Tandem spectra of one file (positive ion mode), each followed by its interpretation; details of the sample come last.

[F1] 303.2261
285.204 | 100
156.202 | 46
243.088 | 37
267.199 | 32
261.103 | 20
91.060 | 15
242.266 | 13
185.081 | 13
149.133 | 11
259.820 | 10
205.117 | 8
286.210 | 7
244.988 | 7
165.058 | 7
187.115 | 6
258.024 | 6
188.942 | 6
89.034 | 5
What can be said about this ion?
Best ion formula, uncertain: C13H32N2NaO4+. This ion alone may not settle the call. Much of the strong signal is not assigned to this ion. Observed at 32.3 min.

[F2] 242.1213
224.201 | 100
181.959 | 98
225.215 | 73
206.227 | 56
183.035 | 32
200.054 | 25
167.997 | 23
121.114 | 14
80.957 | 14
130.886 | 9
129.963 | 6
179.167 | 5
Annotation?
Best ion formula, uncertain: C12H20NO2S+. This scan alone may not settle the call. Much of the strong signal is not assigned to this ion. Observed at 31.6 min.

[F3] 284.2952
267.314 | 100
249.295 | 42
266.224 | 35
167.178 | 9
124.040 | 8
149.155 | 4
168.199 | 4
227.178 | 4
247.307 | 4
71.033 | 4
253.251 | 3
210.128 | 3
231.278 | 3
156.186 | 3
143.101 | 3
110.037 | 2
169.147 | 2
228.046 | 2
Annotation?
Best ion formula, uncertain: C18H38NO+. Much of the strong signal is not assigned to this ion. Observed at 31.4 min.

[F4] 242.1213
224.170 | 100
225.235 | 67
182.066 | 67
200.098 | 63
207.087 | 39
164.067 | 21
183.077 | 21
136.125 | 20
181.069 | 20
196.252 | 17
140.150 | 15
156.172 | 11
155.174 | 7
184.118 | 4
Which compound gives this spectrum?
Best ion formula, uncertain: C12H20NO2S+. This scan alone may not settle the call. Much of the strong signal is not assigned to this ion. Observed at 31.7 min.

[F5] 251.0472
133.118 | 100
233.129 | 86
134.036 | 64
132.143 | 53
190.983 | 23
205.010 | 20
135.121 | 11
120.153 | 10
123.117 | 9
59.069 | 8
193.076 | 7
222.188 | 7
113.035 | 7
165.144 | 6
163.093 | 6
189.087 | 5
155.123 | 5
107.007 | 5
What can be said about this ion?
Fragments with one fitting formula: 113.035 C4H5N2O2+. Observed at 32.0 min.

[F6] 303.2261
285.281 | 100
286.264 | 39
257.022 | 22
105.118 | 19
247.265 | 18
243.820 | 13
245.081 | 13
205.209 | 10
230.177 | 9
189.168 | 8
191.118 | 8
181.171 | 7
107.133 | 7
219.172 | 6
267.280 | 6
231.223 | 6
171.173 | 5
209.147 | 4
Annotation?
Best ion formula, uncertain: C13H32N2NaO4+. This ion alone may not settle the call. Much of the strong signal is not assigned to this ion. Observed at 31.9 min.

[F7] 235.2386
118.123 | 100 "C6H16NO+"
132.139 | 6 "C7H18NO+"
Which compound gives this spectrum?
Best ion formula, uncertain: C12H31N2O2+. Observed at 32.3 min.

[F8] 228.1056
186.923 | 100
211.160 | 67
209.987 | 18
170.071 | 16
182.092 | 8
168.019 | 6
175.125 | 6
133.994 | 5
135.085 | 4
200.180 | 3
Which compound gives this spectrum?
Best ion formula, uncertain: C11H18NO2S+. This scan alone may not settle the call. Much of the strong signal is not assigned to this ion. Observed at 31.1 min.

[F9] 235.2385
118.123 | 100 "C6H16NO+"
132.139 | 5 "C7H18NO+"
235.239 | 2 "C12H31N2O2+ (precursor)"
Identity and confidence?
Best ion formula, uncertain: C12H31N2O2+. Observed at 31.3 min.

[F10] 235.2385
118.123 | 100 "C6H16NO+"
132.139 | 6 "C7H18NO+"
Which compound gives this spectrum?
Best ion formula, uncertain: C12H31N2O2+. Observed at 31.1 min.

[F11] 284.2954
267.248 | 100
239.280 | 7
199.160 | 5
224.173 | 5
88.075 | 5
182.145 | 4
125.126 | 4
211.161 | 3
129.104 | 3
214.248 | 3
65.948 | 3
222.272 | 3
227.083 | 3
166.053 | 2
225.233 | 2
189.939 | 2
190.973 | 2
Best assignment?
Best ion formula, uncertain: C18H38NO+. Much of the strong signal is not assigned to this ion. Observed at 31.9 min.

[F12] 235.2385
118.123 | 100 "C6H16NO+"
132.139 | 6 "C7H18NO+"
175.030 | 2
Identity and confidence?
Best ion formula, uncertain: C12H31N2O2+. Observed at 31.9 min.

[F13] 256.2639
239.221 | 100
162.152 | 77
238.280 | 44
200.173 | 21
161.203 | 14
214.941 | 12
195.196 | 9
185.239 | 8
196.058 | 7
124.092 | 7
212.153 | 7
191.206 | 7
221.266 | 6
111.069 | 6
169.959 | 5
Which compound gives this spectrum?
The ion is C16H34NO+. This scan alone may not settle the call. Much of the strong signal is not assigned to this ion. Observed at 30.9 min.

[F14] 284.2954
267.268 | 100 "C18H35O+ (NH3 lost)"
249.298 | 40
266.301 | 21
157.153 | 7
126.075 | 6
199.242 | 5 "C14H31+ (C4H7NO lost)"
178.212 | 5
211.904 | 4
149.128 | 4
248.177 | 4
231.200 | 4
224.131 | 3
125.136 | 3
133.110 | 2
264.261 | 2
226.249 | 2
Which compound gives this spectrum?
Best ion formula, uncertain: C18H38NO+. This scan alone may not settle the call. Observed at 31.0 min.

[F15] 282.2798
282.280 | 100 "C18H36NO+ (precursor)"
247.243 | 26 "C18H31+ (H2O + NH3 lost)"
265.253 | 24 "C18H33O+ (NH3 lost)"
97.101 | 9 "C7H13+"
114.092 | 8 "C6H12NO+"
128.107 | 8 "C7H14NO+"
111.117 | 7 "C8H15+"
135.117 | 7 "C10H15+"
149.133 | 7 "C11H17+"
109.101 | 6 "C8H13+"
163.149 | 5
95.086 | 5 "C7H11+"
142.123 | 5 "C8H16NO+"
100.076 | 5 "C5H10NO+"
121.101 | 4 "C9H13+"
156.138 | 4 "C9H18NO+"
123.117 | 4 "C9H15+"
125.096 | 4 "C8H13O+"
Identity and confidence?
Tentatively the lipid FA 18:1 amide (C18H35NO, [M+H]+). Observed at 31.6 min.

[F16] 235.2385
118.123 | 100 "C6H16NO+"
132.138 | 9 "C7H18NO+"
Annotation?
Best ion formula, uncertain: C12H31N2O2+. Observed at 31.6 min.

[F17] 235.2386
118.123 | 100 "C6H16NO+"
132.139 | 7 "C7H18NO+"
What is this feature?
Best ion formula, uncertain: C12H31N2O2+. This scan alone may not settle the call. Observed at 31.7 min.

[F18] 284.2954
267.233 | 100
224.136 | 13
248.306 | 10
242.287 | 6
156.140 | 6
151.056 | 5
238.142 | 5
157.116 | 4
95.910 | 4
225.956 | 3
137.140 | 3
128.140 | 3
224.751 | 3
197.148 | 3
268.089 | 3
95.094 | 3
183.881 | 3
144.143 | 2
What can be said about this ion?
Best ion formula, uncertain: C18H38NO+. This scan alone may not settle the call. Much of the strong signal is not assigned to this ion. Observed at 32.3 min.

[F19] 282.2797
282.280 | 100 "C18H36NO+ (precursor)"
247.243 | 25 "C18H31+ (H2O + NH3 lost)"
265.253 | 24 "C18H33O+ (NH3 lost)"
114.091 | 9 "C6H12NO+"
97.101 | 9 "C7H13+"
111.117 | 9 "C8H15+"
149.133 | 7 "C11H17+"
128.107 | 7 "C7H14NO+"
135.117 | 6 "C10H15+"
95.086 | 6 "C7H11+"
142.123 | 5 "C8H16NO+"
100.076 | 5 "C5H10NO+"
109.101 | 5 "C8H13+"
163.149 | 4
121.101 | 4 "C9H13+"
170.155 | 4 "C10H20NO+"
125.096 | 4 "C8H13O+"
156.139 | 4 "C9H18NO+"
What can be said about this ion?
Tentatively the lipid FA 18:1 amide (C18H35NO, [M+H]+). Observed at 31.1 min.

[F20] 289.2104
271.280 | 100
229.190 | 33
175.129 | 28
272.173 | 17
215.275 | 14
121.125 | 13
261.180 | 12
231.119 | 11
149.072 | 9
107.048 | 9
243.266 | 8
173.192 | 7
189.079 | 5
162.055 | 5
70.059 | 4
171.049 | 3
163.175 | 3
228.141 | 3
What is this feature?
Mass differences fit C2H4 to 261.180, C2H4O2 to 229.190. Observed at 31.8 min.

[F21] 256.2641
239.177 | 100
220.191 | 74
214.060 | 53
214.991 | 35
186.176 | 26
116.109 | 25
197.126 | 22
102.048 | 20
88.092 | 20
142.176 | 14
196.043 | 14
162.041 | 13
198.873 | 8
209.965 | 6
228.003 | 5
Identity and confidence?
Best ion formula, uncertain: C16H34NO+. This scan alone may not settle the call. Much of the strong signal is not assigned to this ion. Observed at 31.6 min.

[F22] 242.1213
242.121 | 100 "C12H20NO2S+ (precursor)"
106.066 | 1 "C7H8N+"
111.946 | 1
95.040 | 1
What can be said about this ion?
Likely formula C12H19NO2S ([M+H]+, ion C12H20NO2S+). This scan alone may not settle the call. Observed at 31.5 min.

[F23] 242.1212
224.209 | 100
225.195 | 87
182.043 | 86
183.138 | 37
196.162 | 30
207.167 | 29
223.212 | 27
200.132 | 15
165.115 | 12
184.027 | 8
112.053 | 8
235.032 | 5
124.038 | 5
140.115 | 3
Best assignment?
Best ion formula, uncertain: C12H20NO2S+. This scan alone may not settle the call. Much of the strong signal is not assigned to this ion. Observed at 31.4 min.

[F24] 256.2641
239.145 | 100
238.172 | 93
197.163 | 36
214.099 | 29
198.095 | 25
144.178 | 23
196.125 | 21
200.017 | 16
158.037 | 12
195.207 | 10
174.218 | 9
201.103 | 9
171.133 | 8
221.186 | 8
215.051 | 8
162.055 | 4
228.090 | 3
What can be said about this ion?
Best ion formula, uncertain: C16H34NO+. This scan alone may not settle the call. Much of the strong signal is not assigned to this ion. Observed at 31.3 min.

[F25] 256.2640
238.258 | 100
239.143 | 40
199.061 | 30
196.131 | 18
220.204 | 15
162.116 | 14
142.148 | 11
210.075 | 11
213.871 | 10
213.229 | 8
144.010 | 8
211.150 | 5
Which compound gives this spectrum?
Best ion formula, uncertain: C16H34NO+. This scan alone may not settle the call. Much of the strong signal is not assigned to this ion. Observed at 31.8 min.

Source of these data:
Source: Homo sapiens
Instrument: LTQ Orbitrap Velos
Sample metadata: strain: HEK293T-ACE2; material: cells; treatment: SARS-CoV-2 infection (USA-WA1/2020)
Title: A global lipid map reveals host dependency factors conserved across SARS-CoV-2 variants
